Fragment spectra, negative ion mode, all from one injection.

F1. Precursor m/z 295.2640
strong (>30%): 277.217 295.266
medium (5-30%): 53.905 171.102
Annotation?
The ion is C19H35O2-. This scan alone may not settle the call. The spectrum may be mixed. tR 123 s. Collision energy 30.

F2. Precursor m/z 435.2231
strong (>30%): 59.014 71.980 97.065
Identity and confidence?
Best ion formula, uncertain: C20H35O10-. This scan alone may not settle the call. The spectrum may be mixed. tR 123 s. Collision energy 30.
Peak formulas, by exact mass: 59.014 = C2H3O2-; 97.065 = C6H9O-

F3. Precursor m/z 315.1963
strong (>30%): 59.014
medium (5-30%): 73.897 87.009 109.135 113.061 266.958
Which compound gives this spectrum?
Ion C20H27O3-, likely [M-H]- of C20H28O3; structure open. The spectrum may be mixed. tR 123 s. Collision energy 30.
Peak formulas, by exact mass: 59.014 = C2H3O2-; 87.009 = C3H3O3-; 113.061 = C6H9O2-

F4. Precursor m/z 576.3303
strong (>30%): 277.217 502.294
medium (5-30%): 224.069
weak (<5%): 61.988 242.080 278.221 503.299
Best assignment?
Ion C28H51NO9P-, likely [M+CH3COO]- of C26H48NO7P; structure open. Likely class: Glycerophospholipids. tR 123 s. Collision energy 30.
Peak formulas, by exact mass: 224.069 = C7H15NO5P-; 277.217 = C18H29O2-; 502.294 = C25H45NO7P- (loss of C3H6O2)

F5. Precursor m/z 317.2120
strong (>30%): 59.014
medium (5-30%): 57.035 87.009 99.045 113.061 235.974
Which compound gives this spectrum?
Best ion formula, uncertain: C20H29O3-. The spectrum may be mixed. tR 123 s. Collision energy 30.
Peak formulas, by exact mass: 57.035 = C3H5O-; 59.014 = C2H3O2-; 87.009 = C3H3O3-; 99.045 = C5H7O2-; 113.061 = C6H9O2-

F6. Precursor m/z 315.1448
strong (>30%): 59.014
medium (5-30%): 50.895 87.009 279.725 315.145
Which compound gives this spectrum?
The ion is C15H23O7-. This scan alone may not settle the call. The spectrum may be mixed. tR 124 s. Collision energy 30.
Peak formulas, by exact mass: 59.014 = C2H3O2-; 87.009 = C3H3O3-; 315.145 = C15H23O7- (precursor)

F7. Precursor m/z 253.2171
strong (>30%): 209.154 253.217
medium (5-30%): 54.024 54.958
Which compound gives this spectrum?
Ion C16H29O2-, likely [M-H]- of C16H30O2; structure open. tR 124 s. Collision energy 30.
Peak formulas, by exact mass: 209.154 = C13H21O2- (loss of C3H8); 253.217 = C16H29O2- (precursor)

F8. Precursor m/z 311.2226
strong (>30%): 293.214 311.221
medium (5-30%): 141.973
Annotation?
The ion is C18H31O4-. This scan alone may not settle the call. tR 124 s. Collision energy 30.

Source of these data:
Species: Caenorhabditis elegans
Acquired on: Thermo Orbitrap ID-X Tribrid
Method: negative mode lipidomics, C18
Material: whole worms (day 1 adults)
Genotype: wild type
Time: day 1 adult
Medium: NGM plates with OP50, 51 mM NaCl
Run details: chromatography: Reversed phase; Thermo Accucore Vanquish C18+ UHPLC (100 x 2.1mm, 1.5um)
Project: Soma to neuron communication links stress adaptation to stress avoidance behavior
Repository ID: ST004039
